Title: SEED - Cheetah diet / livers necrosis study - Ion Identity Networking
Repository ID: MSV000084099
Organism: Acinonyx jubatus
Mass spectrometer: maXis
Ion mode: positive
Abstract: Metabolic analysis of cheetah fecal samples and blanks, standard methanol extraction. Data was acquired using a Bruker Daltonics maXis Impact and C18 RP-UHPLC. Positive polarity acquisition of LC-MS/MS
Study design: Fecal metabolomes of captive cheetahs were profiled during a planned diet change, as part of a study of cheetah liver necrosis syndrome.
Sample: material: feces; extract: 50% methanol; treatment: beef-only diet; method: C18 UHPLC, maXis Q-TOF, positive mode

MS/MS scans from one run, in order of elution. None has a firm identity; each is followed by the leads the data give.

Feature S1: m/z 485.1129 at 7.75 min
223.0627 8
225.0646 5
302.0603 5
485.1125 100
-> Likely siloxane background ion. Estimated probability 0.95.

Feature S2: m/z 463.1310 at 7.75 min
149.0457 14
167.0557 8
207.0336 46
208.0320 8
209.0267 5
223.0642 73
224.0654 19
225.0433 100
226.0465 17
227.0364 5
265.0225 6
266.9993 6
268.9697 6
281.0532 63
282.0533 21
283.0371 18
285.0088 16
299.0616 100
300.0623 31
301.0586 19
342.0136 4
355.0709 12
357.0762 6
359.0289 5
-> Low-mass fragments fit 149.0457 C6H5N4O+. Formula: undetermined. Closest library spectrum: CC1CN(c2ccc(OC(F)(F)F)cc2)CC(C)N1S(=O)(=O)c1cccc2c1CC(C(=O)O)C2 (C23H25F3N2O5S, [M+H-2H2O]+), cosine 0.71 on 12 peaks; too weak to name it.

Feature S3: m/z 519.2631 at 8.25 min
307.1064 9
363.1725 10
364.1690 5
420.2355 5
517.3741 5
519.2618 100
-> Tentative composition C32H36N2NaO3+. Another ion of the same compound would help confirm this. Estimated probability 0.78.
Assigned peaks: 519.2618: C32H36N2NaO3+ precursor; 364.1690: C26H22NO+; 363.1725: C25H24NaO+; 307.1064: C16H16N2NaO3+

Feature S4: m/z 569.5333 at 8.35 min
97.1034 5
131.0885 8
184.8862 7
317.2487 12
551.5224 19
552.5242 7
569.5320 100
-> Likely inorganic or metal-containing ion. Estimated probability 0.80.

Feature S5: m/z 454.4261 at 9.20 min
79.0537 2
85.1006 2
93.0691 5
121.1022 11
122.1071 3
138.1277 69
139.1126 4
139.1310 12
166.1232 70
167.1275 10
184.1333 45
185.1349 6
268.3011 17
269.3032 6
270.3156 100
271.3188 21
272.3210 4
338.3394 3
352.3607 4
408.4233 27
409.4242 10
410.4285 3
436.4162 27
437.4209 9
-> Tentatively 10-(octadecylamino)-10-oxodecanoic acid, CCCCCCCCCCCCCCCCCCNC(=O)CCCCCCCCC(=O)O or a related isomer (C28H55NO3, [M+H]+). Likely class: Fatty Acyls. Estimated probability 0.69.
Structure candidates for C28H55NO3 [M+H]+, most likely first: 69% 10-(octadecylamino)-10-oxodecanoic acid, CCCCCCCCCCCCCCCCCCNC(=O)CCCCCCCCC(=O)O; 31% none of these
Assigned peaks: 436.4162: C28H54NO2+; 270.3156: C18H40N+; 184.1333: C10H18NO2+; 166.1232: C10H16NO+; 139.1126: C9H15O+; 138.1277: C9H16N+; 93.0691: C7H9+

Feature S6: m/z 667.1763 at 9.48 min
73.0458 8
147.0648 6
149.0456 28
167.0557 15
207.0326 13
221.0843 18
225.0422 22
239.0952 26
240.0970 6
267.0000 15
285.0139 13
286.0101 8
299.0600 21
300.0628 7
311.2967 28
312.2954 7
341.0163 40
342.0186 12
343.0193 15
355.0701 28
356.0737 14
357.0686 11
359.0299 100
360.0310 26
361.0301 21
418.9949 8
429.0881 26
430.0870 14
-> Likely siloxane background ion. Estimated probability 0.95.

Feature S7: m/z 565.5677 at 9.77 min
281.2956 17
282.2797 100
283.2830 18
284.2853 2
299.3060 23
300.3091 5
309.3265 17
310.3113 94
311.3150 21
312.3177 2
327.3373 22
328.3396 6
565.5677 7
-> [M+H]+ of C36H72N2O2; probably N-[2-(hexadecanoylamino)ethyl]octadecanamide, CCCCCCCCCCCCCCCCCC(=O)NCCNC(=O)CCCCCCCCCCCCCCC or a near isomer. Likely class: Fatty Acyls. Estimated probability 0.73.
Structure candidates for C36H72N2O2 [M+H]+, most likely first: 73% N-[2-(hexadecanoylamino)ethyl]octadecanamide, CCCCCCCCCCCCCCCCCC(=O)NCCNC(=O)CCCCCCCCCCCCCCC; 27% none of these
Assigned peaks: 565.5677: C36H73N2O2+ precursor; 327.3373: C20H43N2O+; 310.3113: C20H40NO+; 309.3265: C20H41N2+; 299.3060: C18H39N2O+; 282.2797: C18H36NO+; 281.2956: C18H37N2+

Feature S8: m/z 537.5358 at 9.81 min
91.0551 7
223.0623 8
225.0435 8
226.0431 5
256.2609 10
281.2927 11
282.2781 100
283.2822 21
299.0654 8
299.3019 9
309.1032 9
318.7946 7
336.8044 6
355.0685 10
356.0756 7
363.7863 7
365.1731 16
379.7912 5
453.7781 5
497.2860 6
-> C34H69N2O2+; most likely C34H68N2O2 as [M+H]+. No structure assigned.

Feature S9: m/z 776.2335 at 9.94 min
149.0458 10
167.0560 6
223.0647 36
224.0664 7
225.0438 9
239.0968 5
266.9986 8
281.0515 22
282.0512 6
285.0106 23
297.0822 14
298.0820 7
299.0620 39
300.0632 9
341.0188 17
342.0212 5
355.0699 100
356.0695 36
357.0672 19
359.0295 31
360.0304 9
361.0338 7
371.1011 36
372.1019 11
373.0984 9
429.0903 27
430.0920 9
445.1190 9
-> Low-mass fragments fit 167.0560 C6H7N4O2+, 149.0458 C6H5N4O+. Formula: undetermined. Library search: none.

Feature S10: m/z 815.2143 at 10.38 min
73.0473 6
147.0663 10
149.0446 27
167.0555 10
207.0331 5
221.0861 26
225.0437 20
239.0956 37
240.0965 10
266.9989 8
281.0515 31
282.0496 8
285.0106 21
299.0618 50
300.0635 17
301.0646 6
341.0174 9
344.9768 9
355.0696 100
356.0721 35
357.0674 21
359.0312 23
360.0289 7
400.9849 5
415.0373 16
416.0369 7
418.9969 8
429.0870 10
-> Low-mass fragments fit 149.0446 C5H9O5+, 147.0663 C7H7N4+. Formula: undetermined. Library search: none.

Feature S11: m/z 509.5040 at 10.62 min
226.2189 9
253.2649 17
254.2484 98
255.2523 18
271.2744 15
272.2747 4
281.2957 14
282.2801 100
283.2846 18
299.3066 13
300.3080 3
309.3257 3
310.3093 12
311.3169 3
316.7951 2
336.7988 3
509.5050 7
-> Tentatively N-[2-(tetradecanoylamino)ethyl]hexadecanamide, CCCCCCCCCCCCCCCC(=O)NCCNC(=O)CCCCCCCCCCCCC or a related isomer (C32H64N2O2, [M+H]+). Likely class: Fatty Acyls. Estimated probability 0.50.
Structure candidates for C32H64N2O2 [M+H]+, most likely first: 50% N-[2-(tetradecanoylamino)ethyl]hexadecanamide, CCCCCCCCCCCCCCCC(=O)NCCNC(=O)CCCCCCCCCCCCC; 50% none of these
Assigned peaks: 509.5050: C32H65N2O2+ precursor; 299.3066: C18H39N2O+; 282.2801: C18H36NO+; 281.2957: C18H37N2+; 271.2744: C16H35N2O+; 254.2484: C16H32NO+

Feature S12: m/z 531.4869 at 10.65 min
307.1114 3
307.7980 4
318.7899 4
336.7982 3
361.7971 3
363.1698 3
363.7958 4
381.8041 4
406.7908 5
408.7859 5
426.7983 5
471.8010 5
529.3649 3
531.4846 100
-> The ion is C32H64N2NaO2+. Another ion of the same compound would help confirm this.

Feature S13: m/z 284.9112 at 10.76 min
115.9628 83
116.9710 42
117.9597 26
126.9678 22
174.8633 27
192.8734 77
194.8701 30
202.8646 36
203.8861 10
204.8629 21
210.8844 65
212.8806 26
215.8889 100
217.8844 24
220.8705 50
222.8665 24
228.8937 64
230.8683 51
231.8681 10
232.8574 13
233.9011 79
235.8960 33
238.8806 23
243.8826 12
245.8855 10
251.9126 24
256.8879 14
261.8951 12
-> Likely inorganic or metal-containing ion. Estimated probability 0.80.

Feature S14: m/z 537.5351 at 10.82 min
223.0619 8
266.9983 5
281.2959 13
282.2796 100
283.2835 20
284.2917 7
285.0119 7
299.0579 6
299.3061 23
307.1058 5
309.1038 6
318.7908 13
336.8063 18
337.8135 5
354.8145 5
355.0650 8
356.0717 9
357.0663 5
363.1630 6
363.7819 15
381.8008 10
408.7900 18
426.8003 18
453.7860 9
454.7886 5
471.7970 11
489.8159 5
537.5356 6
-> Tentatively N-[2-(hexadecanoylamino)ethyl]hexadecanamide, CCCCCCCCCCCCCCCC(=O)NCCNC(=O)CCCCCCCCCCCCCCC or a related isomer (C34H68N2O2, [M+H]+). Likely class: Fatty Acyls. Estimated probability 0.62.
Structure candidates for C34H68N2O2 [M+H]+, most likely first: 62% N-[2-(hexadecanoylamino)ethyl]hexadecanamide, CCCCCCCCCCCCCCCC(=O)NCCNC(=O)CCCCCCCCCCCCCCC; 38% none of these
Assigned peaks: 537.5356: C34H69N2O2+ precursor; 299.3061: C18H39N2O+; 282.2796: C18H36NO+; 281.2959: C18H37N2+

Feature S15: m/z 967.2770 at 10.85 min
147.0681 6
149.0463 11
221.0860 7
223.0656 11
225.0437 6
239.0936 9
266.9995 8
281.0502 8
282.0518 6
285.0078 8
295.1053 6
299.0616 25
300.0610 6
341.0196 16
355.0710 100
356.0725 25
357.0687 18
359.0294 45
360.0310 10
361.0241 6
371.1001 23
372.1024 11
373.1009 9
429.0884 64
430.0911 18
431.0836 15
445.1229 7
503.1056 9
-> Likely siloxane background ion. Estimated probability 0.95.
